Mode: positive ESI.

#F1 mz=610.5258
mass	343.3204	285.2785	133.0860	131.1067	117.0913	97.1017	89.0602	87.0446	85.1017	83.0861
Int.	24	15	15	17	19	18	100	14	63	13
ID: Ion formula probably C33H72NO8+. (p = 0.66). tR 379 s.
Peaks:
  83.0861: C6H11+
  85.1017: C6H13+
  87.0446: C4H7O2+
  97.1017: C7H13+
  117.0913: C6H13O2+
  131.1067: C7H15O2+
  285.2785: C18H37O2+
Ranked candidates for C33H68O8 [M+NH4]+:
  CCCCCCCCCCCCCCOCC(C)OCC(C)OCC(C)OCC(C)OCC(C)OCCOCCO (0.11)
  CCCCCCCCCCCCCCOCCOCCOC(C)COC(C)COC(C)COC(C)COC(C)CO (in silico) (0.03)
  none of these (0.86)

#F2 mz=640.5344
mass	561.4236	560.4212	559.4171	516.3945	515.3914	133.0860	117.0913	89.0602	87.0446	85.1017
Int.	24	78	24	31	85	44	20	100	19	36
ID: Ion C34H74NO9+, likely [M+NH4]+ of C34H70O9; structure open. tR 373 s.

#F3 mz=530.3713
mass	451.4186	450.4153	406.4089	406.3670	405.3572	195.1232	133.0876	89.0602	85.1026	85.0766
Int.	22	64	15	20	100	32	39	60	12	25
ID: Precursor loses SO3 to 450.4153. Fragments with one fitting formula: 89.0602 C4H9O2+, 85.0766 C4H9N2+. No formula scored well. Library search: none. tR 370 s.

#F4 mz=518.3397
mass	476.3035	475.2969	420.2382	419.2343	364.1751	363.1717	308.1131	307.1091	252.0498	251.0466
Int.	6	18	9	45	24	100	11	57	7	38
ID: Ion formula probably C30H49NO4P+. (p = 0.70). tR 382 s.
Peaks:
  251.0466: C12H12O4P+
  307.1091: C16H20O4P+
  363.1717: C20H28O4P+
  419.2343: C24H36O4P+ loss of C6H13N
  475.2969: C28H44O4P+ loss of C2H5N

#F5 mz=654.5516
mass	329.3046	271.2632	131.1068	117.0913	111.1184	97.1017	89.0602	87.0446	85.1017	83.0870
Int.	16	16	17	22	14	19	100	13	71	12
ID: Ion C35H76NO9+, likely [M+NH4]+ of C35H72O9; structure open. Class: Organooxygen compounds. (p = 0.83). tR 377 s.
Peaks:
  85.1017: C6H13+
  87.0446: C4H7O2+
  97.1017: C7H13+
  117.0913: C6H13O2+
  131.1068: C7H15O2+
  271.2632: C17H35O2+
  329.3046: C20H41O3+
Ranked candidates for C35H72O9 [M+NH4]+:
  CCCCCCCCCCCCCCOCCOCCOCCOC(C)COC(C)COC(C)COC(C)COC(C)CO (in silico) (0.12)
  none of these (0.88)

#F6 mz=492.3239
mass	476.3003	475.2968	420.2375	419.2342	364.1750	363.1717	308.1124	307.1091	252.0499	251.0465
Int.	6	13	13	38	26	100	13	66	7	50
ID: [M+NH4]+ of C28H43O4P; best candidate, uncertain: bis(2,4-ditert-butylphenyl) hydrogen phosphate, CC(C)(C)c1ccc(OP(=O)(O)Oc2ccc(C(C)(C)C)cc2C(C)(C)C)c(C(C)(C)C)c1. Class: Organic phosphoric acids and derivatives. (p = 0.64). tR 377 s.
Peaks:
  251.0465: C12H12O4P+
  307.1091: C16H20O4P+
  363.1717: C20H28O4P+
  419.2342: C24H36O4P+ loss of C4H11N
  475.2968: C28H44O4P+ loss of NH3
Ranked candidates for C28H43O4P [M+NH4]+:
  bis(2,4-ditert-butylphenyl) hydrogen phosphate, CC(C)(C)c1ccc(OP(=O)(O)Oc2ccc(C(C)(C)C)cc2C(C)(C)C)c(C(C)(C)C)c1 (0.64)
  bis(2,6-ditert-butylphenyl) hydrogen phosphate, CC(C)(C)c1cccc(C(C)(C)C)c1OP(=O)(O)Oc1c(C(C)(C)C)cccc1C(C)(C)C (0.04)
  bis(3,5-ditert-butylphenyl) hydrogen phosphate, CC(C)(C)c1cc(OP(=O)(O)Oc2cc(C(C)(C)C)cc(C(C)(C)C)c2)cc(C(C)(C)C)c1 (0.03)
  none of these (0.29)

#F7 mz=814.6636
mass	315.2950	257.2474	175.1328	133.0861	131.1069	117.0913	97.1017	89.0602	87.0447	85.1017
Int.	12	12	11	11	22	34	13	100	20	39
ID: Tentatively CCCCCCCCCCCCCCCCCCOCCOCCOCCCCCOCCOCCOCCOCCOCCOCCOCCOCCO or a related isomer (C43H88O12, [M+NH4]+). (p = 0.51). tR 389 s.
Peaks:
  85.1017: C6H13+
  87.0447: C4H7O2+
  97.1017: C7H13+
  117.0913: C6H13O2+
  131.1069: C7H15O2+
  175.1328: C9H19O3+
  257.2474: C16H33O2+

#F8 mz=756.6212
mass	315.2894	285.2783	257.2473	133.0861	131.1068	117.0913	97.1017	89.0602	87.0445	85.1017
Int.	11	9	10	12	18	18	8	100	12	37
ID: Ion C40H86NO11+, likely [M+NH4]+ of C40H82O11; structure open. (p = 0.81). tR 380 s.
Peaks:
  85.1017: C6H13+
  87.0445: C4H7O2+
  97.1017: C7H13+
  117.0913: C6H13O2+
  131.1068: C7H15O2+
  257.2473: C16H33O2+
  285.2783: C18H37O2+
  315.2894: C19H39O3+
Ranked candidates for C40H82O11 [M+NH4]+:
  CCCCCCCCCCCCCCOCCOCCOCCOCCOCCOCCOCCOCCOCCOCCOCCCCCC (in silico) (0.05)
  CCCCCCCCCCCCCCOCC(C)OCC(C)OCC(C)OCC(C)OCC(C)OCC(C)OCCOCCOCCOCCO (0.05)
  none of these (0.90)

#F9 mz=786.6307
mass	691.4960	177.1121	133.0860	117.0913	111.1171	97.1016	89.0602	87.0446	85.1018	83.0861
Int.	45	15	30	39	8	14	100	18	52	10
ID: Tentatively CCCCCCCCCCCCCCOCC(C)OCC(C)OCC(C)OCC(C)OCC(C)OCCOCCOCCOCCOCCOCCO or a related isomer (C41H84O12, [M+NH4]+). Class: Organooxygen compounds. (p = 0.51). tR 372 s.
Peaks:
  83.0861: C6H11+
  85.1018: C6H13+
  87.0446: C4H7O2+
  97.1016: C7H13+
  111.1171: C8H15+
  117.0913: C6H13O2+
Ranked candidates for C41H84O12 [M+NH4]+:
  CCCCCCCCCCCCCCOCC(C)OCC(C)OCC(C)OCC(C)OCC(C)OCCOCCOCCOCCOCCOCCO (0.12)
  none of these (0.88)

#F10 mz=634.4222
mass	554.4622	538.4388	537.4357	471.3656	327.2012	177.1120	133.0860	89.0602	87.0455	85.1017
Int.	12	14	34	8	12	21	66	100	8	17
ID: Ion C29H64NO11S+, likely [M+NH4]+ of C29H60O11S; structure open. A better scan would help confirm this. (p = 0.73). tR 374 s.
Peaks:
  85.1017: C6H13+
  89.0602: C4H9O2+
  177.1120: C8H17O4+
  327.2012: C14H31O8+
  537.4357: C29H61O8+ loss of H3NO3S
Ranked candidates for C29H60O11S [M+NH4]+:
  CCCCCCCCCCCCCCCOCCOCCOCCOCCOCCOCCOCCOS(=O)(=O)O (in silico) (0.11)
  none of these (0.89)

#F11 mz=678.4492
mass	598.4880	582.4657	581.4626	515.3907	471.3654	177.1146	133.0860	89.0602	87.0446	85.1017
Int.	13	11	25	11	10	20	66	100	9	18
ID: Ion formula probably C31H68NO12S+. A better scan would help confirm this. (p = 0.56). tR 374 s.
Peaks:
  85.1017: C6H13+
  87.0446: C4H7O2+
  89.0602: C4H9O2+
  177.1146: C11H15NO+•
  581.4626: C31H65O9+ loss of H3NO3S

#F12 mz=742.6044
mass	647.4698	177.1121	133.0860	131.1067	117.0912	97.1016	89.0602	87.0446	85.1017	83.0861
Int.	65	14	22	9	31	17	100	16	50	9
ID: Ion C39H84NO11+, likely [M+NH4]+ of C39H80O11; structure open. Class: Organooxygen compounds. A better scan would help confirm this. (p = 0.81). tR 375 s.
Peaks:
  83.0861: C6H11+
  85.1017: C6H13+
  87.0446: C4H7O2+
  97.1016: C7H13+
  117.0912: C6H13O2+
  131.1067: C7H15O2+

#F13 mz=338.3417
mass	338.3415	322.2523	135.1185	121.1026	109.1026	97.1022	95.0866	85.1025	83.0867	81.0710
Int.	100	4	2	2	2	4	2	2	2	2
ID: Ion formula C22H44NO+; adduct and structure open. tR 391 s.

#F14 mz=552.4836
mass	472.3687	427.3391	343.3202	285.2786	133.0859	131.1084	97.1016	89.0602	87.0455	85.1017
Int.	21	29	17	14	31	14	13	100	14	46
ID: Ion C30H66NO7+, likely [M+NH4]+ of C30H62O7; structure open. Class: Organooxygen compounds. (p = 0.97). tR 372 s.
Peaks:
  85.1017: C6H13+
  97.1016: C7H13+
  285.2786: C18H37O2+
Ranked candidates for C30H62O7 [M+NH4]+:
  CCCCCCCCCCCCCCCOCC(C)OCC(C)OCC(C)OCCOCCOCCO (0.22)
  CCCCCCCCCCCCCCOCC(C)OCC(C)OCC(C)OCC(C)OCCOCCO (0.06)
  none of these (0.72)

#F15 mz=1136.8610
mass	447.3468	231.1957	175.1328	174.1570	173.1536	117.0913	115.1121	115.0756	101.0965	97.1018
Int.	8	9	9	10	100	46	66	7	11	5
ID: Fragments with one fitting formula: 117.0913 C6H13O2+, 115.1121 C7H15O+, 115.0756 C6H11O2+, 101.0965 C6H13O+. No formula scored well. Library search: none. tR 384 s.

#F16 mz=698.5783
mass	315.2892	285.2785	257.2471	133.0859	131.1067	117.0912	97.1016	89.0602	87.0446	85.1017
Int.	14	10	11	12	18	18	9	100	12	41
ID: Ion C37H80NO10+, likely [M+NH4]+ of C37H76O10; structure open. Class: Organooxygen compounds. (p = 0.81). tR 372 s.
Peaks:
  85.1017: C6H13+
  87.0446: C4H7O2+
  97.1016: C7H13+
  117.0912: C6H13O2+
  131.1067: C7H15O2+
  257.2471: C16H33O2+
  285.2785: C18H37O2+
  315.2892: C19H39O3+
Ranked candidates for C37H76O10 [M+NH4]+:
  CCCCCCCCCCCCCCOCC(C)OCC(C)OCC(C)OCC(C)OCC(C)OCCOCCOCCOCCO (0.10)
  none of these (0.90)

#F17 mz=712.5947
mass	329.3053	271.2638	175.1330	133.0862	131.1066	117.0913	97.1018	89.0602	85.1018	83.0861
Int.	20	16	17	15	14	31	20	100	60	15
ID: Ion C38H82NO10+, likely [M+NH4]+ of C38H78O10; structure open. (p = 0.72). tR 384 s.
Peaks:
  83.0861: C6H11+
  85.1018: C6H13+
  97.1018: C7H13+
  117.0913: C6H13O2+
  131.1066: C7H15O2+
  175.1330: C9H19O3+
  271.2638: C17H35O2+
  329.3053: C20H41O3+
Ranked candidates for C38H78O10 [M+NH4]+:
  CCCCCCCCCCCCCCOCCOCCOCCOC(C)COC(C)COC(C)COC(C)COC(C)COC(C)CO (in silico) (0.08)
  CCCCCCCCCCCCCCOCC(C)OCC(C)OCC(C)OCC(C)OCC(C)OCC(C)OCCOCCOCCO (0.06)
  none of these (0.86)

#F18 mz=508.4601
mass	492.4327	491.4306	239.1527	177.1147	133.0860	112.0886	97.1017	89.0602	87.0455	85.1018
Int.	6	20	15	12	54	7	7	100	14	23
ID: Fragments with one fitting formula: 97.1017 C7H13+, 89.0602 C4H9O2+, 85.1018 C6H13+. No formula scored well. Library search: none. tR 380 s.

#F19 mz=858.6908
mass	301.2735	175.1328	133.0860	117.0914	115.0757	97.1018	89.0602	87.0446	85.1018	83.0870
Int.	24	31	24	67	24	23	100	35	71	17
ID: Ion C45H96NO13+, likely [M+NH4]+ of C45H92O13; structure open. Class: Organooxygen compounds. (p = 0.83). tR 385 s.
Peaks:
  85.1018: C6H13+
  87.0446: C4H7O2+
  97.1018: C7H13+
  115.0757: C6H11O2+
  117.0914: C6H13O2+
  175.1328: C9H19O3+
  301.2735: C18H37O3+

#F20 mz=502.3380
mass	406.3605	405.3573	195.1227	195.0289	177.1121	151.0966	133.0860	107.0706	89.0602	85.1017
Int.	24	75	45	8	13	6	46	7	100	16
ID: Tentatively CCCCCCCCCCCCCCCOCCOCCOCCOCCOS(=O)(=O)O or a related isomer (C23H48O8S, [M+NH4]+). Class: Organic sulfuric acids and derivatives. (p = 0.65). tR 370 s.
Peaks:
  85.1017: C6H13+
  89.0602: C4H9O2+
  107.0706: C4H11O3+
  151.0966: C6H15O4+
  177.1121: C8H17O4+
  195.1227: C8H19O5+
  405.3573: C23H49O5+ loss of H3NO3S
Ranked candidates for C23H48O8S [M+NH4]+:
  CCCCCCCCCCCCCCCOCCOCCOCCOCCOS(=O)(=O)O (0.65)
  none of these (0.35)

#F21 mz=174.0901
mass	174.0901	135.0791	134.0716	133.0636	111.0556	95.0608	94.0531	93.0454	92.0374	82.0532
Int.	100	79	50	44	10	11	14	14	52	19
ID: Fragments with one fitting formula: 134.0716 C7H8N3+, 95.0608 C5H7N2+. No formula scored well. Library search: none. tR 375 s.

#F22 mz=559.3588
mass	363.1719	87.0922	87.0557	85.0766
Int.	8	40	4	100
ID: Fragments with one fitting formula: 87.0922 C4H11N2+, 85.0766 C4H9N2+. No formula scored well. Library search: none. tR 378 s.

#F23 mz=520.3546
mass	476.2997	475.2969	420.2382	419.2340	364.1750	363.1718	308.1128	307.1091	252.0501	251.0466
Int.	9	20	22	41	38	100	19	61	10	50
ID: [M+NH4]+ of C30H47O4P; best candidate, uncertain: bis(2,4-ditert-butylphenyl) ethyl phosphate, CCOP(=O)(Oc1ccc(C(C)(C)C)cc1C(C)(C)C)Oc1ccc(C(C)(C)C)cc1C(C)(C)C. (p = 0.67). tR 377 s.
Peaks:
  251.0466: C12H12O4P+
  307.1091: C16H20O4P+
  363.1718: C20H28O4P+
  419.2340: C24H36O4P+
  475.2969: C28H44O4P+ loss of C2H7N
Ranked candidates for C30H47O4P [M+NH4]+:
  bis(2,4-ditert-butylphenyl) ethyl phosphate, CCOP(=O)(Oc1ccc(C(C)(C)C)cc1C(C)(C)C)Oc1ccc(C(C)(C)C)cc1C(C)(C)C (0.67)
  none of these (0.33)

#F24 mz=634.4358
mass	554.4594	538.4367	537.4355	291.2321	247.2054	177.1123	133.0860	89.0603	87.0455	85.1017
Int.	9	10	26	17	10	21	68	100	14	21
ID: Fragments with one fitting formula: 89.0603 C4H9O2+, 85.1017 C6H13+. No formula scored well. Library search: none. tR 376 s.

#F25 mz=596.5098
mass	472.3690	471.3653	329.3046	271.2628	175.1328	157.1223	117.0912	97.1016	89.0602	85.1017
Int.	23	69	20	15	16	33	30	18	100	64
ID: Ion C32H70NO8+, likely [M+NH4]+ of C32H66O8; structure open. Class: Organooxygen compounds. (p = 0.80). tR 370 s.
Peaks:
  85.1017: C6H13+
  97.1016: C7H13+
  117.0912: C6H13O2+
  157.1223: C9H17O2+
  175.1328: C9H19O3+
  271.2628: C17H35O2+
Ranked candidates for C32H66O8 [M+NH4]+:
  CCCCCCCCCCCCCCOCC(C)OCC(C)OCC(C)OCC(C)OCCOCCOCCO (0.26)
  none of these (0.74)

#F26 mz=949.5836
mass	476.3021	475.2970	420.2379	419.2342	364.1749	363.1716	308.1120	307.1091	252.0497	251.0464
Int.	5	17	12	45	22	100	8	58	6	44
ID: Ion formula probably C56H87O8P2+. (p = 0.68). tR 379 s.
Peaks:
  251.0464: C12H12O4P+
  307.1091: C16H20O4P+
Ranked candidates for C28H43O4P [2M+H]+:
  bis(2,4-ditert-butylphenyl) hydrogen phosphate, CC(C)(C)c1ccc(OP(=O)(O)Oc2ccc(C(C)(C)C)cc2C(C)(C)C)c(C(C)(C)C)c1 (0.30)
  none of these (0.70)

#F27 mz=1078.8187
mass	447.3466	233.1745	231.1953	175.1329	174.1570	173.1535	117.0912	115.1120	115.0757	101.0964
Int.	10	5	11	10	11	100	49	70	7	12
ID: Fragments with one fitting formula: 117.0912 C6H13O2+, 115.1120 C7H15O+, 115.0757 C6H11O2+, 101.0964 C6H13O+. No formula scored well. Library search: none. tR 373 s.

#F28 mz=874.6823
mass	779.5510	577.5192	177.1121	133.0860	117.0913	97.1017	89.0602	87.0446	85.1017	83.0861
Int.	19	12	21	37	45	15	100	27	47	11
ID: Ion formula probably C45H96NO14+. (p = 0.73). tR 371 s.
Peaks:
  83.0861: C6H11+
  85.1017: C6H13+
  87.0446: C4H7O2+
  89.0602: C4H9O2+
  97.1017: C7H13+
  117.0913: C6H13O2+
  177.1121: C8H17O4+

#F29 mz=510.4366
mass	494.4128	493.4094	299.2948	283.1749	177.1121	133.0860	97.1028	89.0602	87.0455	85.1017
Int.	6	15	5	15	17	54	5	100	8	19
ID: Tentatively CCCCCCCCCCCCCCCOCCOCCOCCOCCOCCOCCO or a related isomer (C27H56O7, [M+NH4]+). Class: Organooxygen compounds. (p = 0.51). tR 373 s.
Peaks:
  85.1017: C6H13+
  283.1749: C12H27O7+
  493.4094: C27H57O7+ loss of NH3
Ranked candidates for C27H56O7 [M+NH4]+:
  CCCCCCCCCCCCCCCOCCOCCOCCOCCOCCOCCO (0.51)
  none of these (0.49)

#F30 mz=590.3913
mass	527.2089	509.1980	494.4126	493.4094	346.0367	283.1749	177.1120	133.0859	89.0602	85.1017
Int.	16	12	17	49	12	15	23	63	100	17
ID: Ion formula probably C27H60NO10S+. (p = 0.63). tR 374 s.
Peaks:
  85.1017: C6H13+
  89.0602: C4H9O2+
  177.1120: C8H17O4+
  283.1749: C12H27O7+
  493.4094: C27H57O7+ loss of H3NO3S
Ranked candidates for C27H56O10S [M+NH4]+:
  CCCCCCCCCCCCCCCOCCOCCOCCOCCOCCOCCOS(=O)(=O)O (0.49)
  none of these (0.51)

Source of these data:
Source given for the study: environmental samples
Instrument: Q Exactive
Preparation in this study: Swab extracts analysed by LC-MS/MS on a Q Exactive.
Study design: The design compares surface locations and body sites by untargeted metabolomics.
Area: Driver
Material: car surface swab
Title: MS Human habitat Group 3
